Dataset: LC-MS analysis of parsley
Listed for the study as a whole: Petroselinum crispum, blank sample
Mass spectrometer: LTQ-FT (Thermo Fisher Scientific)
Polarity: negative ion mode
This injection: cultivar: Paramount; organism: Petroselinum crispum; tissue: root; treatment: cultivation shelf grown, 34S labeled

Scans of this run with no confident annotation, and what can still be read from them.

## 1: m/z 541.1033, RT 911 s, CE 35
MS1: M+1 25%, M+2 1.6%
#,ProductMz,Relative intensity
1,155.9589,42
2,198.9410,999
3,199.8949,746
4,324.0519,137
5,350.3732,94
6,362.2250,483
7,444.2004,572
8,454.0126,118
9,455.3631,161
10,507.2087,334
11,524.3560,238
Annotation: Ion formula probably C27H20F3N2O5S-. A better scan would help confirm this. Some main peaks are unassigned, so the spectrum may be mixed.

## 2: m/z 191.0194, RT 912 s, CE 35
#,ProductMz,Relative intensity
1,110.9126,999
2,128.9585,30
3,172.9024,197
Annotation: Ion formula probably C6H7O7-. A better scan would help confirm this. Some main peaks are unassigned, so the spectrum may be mixed. The spectrum may be mixed.

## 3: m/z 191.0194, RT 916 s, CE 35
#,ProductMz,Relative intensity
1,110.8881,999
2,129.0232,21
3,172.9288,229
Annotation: Ion formula probably C6H7O7-. A better scan would help confirm this. Some main peaks are unassigned, so the spectrum may be mixed. The spectrum may be mixed.
